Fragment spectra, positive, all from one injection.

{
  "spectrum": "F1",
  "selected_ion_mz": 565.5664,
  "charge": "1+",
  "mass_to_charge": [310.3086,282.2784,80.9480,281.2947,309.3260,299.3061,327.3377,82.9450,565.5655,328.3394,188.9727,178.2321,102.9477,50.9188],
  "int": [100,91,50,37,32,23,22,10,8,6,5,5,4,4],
  "annotation": ["","C18H36NO+","","C18H37N2+","C20H41N2+","C18H39N2O+","C20H43N2O+","","C36H73N2O2+ precursor","","","","",""]
}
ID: Ion formula C36H73N2O2+; adduct and structure open. A better scan would help confirm this. Retention time: 7.5 min.

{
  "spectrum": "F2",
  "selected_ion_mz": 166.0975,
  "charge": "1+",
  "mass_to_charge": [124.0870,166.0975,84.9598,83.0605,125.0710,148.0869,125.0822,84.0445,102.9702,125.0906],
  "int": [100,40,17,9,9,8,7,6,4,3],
  "annotation": ["C6H10N3+ (C2H2O lost)","C8H12N3O+ precursor","","C4H7N2+ (C4H5NO lost)","C6H9N2O+ (C2H3N lost)","C8H10N3+ (H2O lost)","","C4H6NO+ (C4H6N2 lost)","",""]
}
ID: Ion C8H12N3O+, likely [M+H]+ of C8H11N3O; structure open. Retention time: 7.5 min.
Structure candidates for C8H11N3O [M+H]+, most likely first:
- N-(2,4-diaminophenyl)acetamide, CC(=O)Nc1ccc(N)cc1N (8%)
- CC(=O)Nc1cnc(C)nc1C (in silico) (5%)
- N-(2,5-dimethylpyrimidin-4-yl)acetamide, CC(=O)Nc1nc(C)ncc1C (in silico) (3%)
- other (84%)

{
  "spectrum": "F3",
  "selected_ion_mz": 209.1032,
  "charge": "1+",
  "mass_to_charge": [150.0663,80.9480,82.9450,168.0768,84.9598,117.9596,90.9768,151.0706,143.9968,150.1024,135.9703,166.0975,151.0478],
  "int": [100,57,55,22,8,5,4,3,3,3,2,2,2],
  "annotation": ["C7H8N3O+ (C2H5NO lost)","","","C7H10N3O2+ (C2H3N lost)","","","","","","","","",""]
}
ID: Tentative composition C9H13N4O2+. Retention time: 7.5 min.

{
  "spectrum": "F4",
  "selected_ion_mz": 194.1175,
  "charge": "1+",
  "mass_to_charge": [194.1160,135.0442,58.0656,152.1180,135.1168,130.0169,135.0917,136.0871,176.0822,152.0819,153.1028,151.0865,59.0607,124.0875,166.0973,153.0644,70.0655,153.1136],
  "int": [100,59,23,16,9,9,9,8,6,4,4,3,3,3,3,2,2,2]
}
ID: Ranked ion formulas (unconfirmed): C11H16NO2+ (37% of fragment height). Mass differences fit C3H9N to 135.0442. Fragments with one fitting formula: 153.1028 C8H13N2O+, 152.1180 C8H14N3+, 135.1168 C10H15+, 135.0917 C8H11N2+, 59.0607 C2H7N2+, 58.0656 C3H8N+. Retention time: 7.5 min.

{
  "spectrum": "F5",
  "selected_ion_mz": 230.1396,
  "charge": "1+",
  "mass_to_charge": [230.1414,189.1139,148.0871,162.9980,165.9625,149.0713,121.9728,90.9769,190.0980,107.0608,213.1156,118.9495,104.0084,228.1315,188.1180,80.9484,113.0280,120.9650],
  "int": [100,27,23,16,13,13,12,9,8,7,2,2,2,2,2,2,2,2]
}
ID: Tentative composition C12H16N5+. Retention time: 7.5 min.

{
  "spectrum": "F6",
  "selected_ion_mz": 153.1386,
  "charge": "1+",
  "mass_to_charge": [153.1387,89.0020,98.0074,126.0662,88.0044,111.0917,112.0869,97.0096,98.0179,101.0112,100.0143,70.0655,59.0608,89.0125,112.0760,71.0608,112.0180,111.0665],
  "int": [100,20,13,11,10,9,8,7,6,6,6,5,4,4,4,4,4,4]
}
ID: Tentative composition C9H17N2+. A better scan would help confirm this. Retention time: 7.5 min.

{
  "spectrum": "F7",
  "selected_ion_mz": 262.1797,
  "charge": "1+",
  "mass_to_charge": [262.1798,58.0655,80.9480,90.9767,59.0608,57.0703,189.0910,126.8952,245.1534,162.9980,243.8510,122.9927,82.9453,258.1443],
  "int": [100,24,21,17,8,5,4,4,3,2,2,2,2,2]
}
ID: Ion formula C16H24NO2+; adduct and structure open. A better scan would help confirm this. Retention time: 7.5 min.

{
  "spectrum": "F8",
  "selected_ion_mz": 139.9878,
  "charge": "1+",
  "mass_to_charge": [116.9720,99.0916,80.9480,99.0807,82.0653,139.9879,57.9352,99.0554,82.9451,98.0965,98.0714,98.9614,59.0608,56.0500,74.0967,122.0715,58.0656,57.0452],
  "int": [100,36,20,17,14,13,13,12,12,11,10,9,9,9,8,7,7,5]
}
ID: No confident match or formula. Retention time: 7.5 min.

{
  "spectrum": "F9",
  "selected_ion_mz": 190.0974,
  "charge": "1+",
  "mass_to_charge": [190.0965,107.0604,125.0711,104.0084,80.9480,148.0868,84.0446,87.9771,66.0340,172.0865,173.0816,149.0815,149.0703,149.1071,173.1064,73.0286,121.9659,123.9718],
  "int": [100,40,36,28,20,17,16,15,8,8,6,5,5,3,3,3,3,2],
  "annotation": ["C10H12N3O+ precursor","C6H7N2+ (C4H5NO lost)","C6H9N2O+ (C4H3N lost)","","","C8H10N3+ (C2H2O lost)","C4H6NO+","","C4H4N+","C10H10N3+ (H2O lost)","","","C8H9N2O+ (C2H3N lost)","","","","",""]
}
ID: Tentative composition C10H12N3O+. Retention time: 7.5 min.
Structure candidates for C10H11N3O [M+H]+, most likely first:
- Cc1cc(C)n2c(=O)cc(C)nc2n1 (in silico) (11%)
- other (89%)

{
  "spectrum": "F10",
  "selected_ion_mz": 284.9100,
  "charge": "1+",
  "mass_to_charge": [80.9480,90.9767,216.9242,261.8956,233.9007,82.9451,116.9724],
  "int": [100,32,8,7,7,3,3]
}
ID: Likely inorganic or metal-containing ion. Retention time: 7.5 min.

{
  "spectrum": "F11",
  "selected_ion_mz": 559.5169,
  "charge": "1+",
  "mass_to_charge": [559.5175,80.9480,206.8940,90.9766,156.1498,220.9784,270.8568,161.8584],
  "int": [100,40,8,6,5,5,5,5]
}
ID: Likely inorganic or metal-containing ion. Retention time: 7.6 min.

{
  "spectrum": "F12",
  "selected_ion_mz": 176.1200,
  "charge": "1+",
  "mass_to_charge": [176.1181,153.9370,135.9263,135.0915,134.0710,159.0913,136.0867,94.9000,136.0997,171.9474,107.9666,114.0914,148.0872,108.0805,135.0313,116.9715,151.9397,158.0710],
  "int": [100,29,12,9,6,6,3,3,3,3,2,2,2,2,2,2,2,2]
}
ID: Fragments with one fitting formula: 136.0867 C7H10N3+, 135.0915 C8H11N2+. Retention time: 7.6 min.

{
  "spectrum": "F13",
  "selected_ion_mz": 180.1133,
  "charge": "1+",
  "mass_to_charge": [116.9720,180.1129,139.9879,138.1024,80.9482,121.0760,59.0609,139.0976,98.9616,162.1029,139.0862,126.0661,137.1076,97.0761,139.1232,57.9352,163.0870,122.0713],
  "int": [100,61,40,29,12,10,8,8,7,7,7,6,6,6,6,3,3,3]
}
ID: Ion C9H14N3O+, likely [M+H]+ of C9H13N3O; structure open. Much of the strong signal is not assigned to this ion. Retention time: 7.6 min.

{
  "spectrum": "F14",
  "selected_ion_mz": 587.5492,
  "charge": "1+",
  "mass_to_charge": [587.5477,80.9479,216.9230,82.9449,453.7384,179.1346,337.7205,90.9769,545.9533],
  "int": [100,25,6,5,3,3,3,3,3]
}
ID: Likely inorganic or metal-containing ion. Retention time: 7.6 min.

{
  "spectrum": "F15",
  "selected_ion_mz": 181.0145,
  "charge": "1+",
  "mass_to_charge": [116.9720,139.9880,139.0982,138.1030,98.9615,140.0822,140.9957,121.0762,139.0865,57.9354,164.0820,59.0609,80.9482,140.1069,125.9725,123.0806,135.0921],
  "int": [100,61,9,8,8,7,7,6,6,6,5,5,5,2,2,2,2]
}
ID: Likely nickel adduct ion: NiC6H9N3+. Retention time: 7.6 min.

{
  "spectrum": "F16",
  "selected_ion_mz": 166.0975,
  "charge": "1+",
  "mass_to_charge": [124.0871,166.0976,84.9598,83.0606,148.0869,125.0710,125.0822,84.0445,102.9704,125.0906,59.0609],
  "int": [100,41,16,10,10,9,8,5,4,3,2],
  "annotation": ["C6H10N3+ (C2H2O lost)","C8H12N3O+ precursor","","C4H7N2+ (C4H5NO lost)","C8H10N3+ (H2O lost)","C6H9N2O+ (C2H3N lost)","","C4H6NO+ (C4H6N2 lost)","","",""]
}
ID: Ion C8H12N3O+, likely [M+H]+ of C8H11N3O; structure open. Retention time: 7.6 min.
Structure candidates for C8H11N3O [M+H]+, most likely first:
- N-(2,4-diaminophenyl)acetamide, CC(=O)Nc1ccc(N)cc1N (8%)
- CC(=O)Nc1cnc(C)nc1C (in silico) (5%)
- N-(2,5-dimethylpyrimidin-4-yl)acetamide, CC(=O)Nc1nc(C)ncc1C (in silico) (3%)
- other (84%)

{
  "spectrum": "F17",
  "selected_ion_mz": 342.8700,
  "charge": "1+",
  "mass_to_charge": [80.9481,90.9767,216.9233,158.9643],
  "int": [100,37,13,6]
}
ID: Likely inorganic or metal-containing ion. Retention time: 7.6 min.

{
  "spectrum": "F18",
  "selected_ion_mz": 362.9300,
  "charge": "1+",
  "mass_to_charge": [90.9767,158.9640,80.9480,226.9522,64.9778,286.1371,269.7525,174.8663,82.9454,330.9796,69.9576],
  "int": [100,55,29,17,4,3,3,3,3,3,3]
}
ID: Likely inorganic or metal-containing ion. Retention time: 7.6 min.

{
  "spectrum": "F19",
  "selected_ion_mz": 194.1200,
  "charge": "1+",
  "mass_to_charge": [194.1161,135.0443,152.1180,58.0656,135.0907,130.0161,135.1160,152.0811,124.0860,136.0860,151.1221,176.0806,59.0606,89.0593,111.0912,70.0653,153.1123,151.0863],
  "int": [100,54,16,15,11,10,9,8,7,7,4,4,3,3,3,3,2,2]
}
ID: Fragments with one fitting formula: 89.0593 C4H9O2+, 58.0656 C3H8N+. Retention time: 7.7 min.

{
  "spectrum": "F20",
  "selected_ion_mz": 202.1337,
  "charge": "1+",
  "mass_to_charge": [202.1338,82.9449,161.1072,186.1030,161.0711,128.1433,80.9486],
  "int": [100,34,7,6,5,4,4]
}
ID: Tentative composition C12H16N3+. Retention time: 7.7 min.

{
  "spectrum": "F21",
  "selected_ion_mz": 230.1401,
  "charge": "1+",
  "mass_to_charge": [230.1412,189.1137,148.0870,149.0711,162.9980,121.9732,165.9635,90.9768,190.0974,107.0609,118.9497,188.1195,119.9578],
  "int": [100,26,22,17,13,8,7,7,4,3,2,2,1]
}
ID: Tentative composition C12H16N5+. Retention time: 7.7 min.

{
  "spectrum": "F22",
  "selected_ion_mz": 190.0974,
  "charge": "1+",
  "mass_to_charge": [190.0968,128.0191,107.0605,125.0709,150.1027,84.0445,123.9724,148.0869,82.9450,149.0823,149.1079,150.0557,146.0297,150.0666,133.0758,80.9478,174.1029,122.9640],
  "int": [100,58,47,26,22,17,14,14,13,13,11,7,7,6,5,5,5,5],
  "annotation": ["C10H12N3O+ precursor","","C6H7N2+ (C4H5NO lost)","C6H9N2O+ (C4H3N lost)","","C4H6NO+","","C8H10N3+ (C2H2O lost)","","","","","","C7H8N3O+ (C3H4 lost)","C8H9N2+ (C2H3NO lost)","","",""]
}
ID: Ion C10H12N3O+, likely [M+H]+ of C10H11N3O; structure open. A better scan would help confirm this. Retention time: 7.7 min.
Structure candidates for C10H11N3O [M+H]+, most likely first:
- Cc1cc(C)n2c(=O)cc(C)nc2n1 (in silico) (17%)
- other (83%)

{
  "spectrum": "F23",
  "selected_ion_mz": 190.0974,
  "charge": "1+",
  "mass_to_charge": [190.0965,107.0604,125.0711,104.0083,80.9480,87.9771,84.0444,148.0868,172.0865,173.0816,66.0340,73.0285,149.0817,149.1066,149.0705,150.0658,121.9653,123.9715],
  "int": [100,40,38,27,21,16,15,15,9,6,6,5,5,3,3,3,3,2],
  "annotation": ["C10H12N3O+ precursor","C6H7N2+ (C4H5NO lost)","C6H9N2O+ (C4H3N lost)","","","","C4H6NO+","C8H10N3+ (C2H2O lost)","C10H10N3+ (H2O lost)","","C4H4N+","","","","C8H9N2O+ (C2H3N lost)","C7H8N3O+ (C3H4 lost)","",""]
}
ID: Tentative composition C10H12N3O+. Retention time: 7.7 min.
Structure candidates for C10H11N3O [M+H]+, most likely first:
- Cc1cc(C)n2c(=O)cc(C)nc2n1 (in silico) (11%)
- other (89%)

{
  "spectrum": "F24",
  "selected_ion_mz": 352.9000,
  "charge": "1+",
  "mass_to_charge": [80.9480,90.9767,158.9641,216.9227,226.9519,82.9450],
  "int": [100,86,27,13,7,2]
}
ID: Likely inorganic or metal-containing ion. Retention time: 7.7 min.

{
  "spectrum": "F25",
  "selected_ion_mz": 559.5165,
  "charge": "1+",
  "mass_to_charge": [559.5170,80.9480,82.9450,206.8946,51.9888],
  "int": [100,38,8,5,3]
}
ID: Likely inorganic or metal-containing ion. Retention time: 7.7 min.

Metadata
Source given for the study: environmental samples
Mass spectrometer: Q Exactive
Preparation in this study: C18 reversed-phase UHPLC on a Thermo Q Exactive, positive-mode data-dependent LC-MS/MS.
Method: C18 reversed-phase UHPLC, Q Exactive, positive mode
Data set: EMP 500 Metabolomics
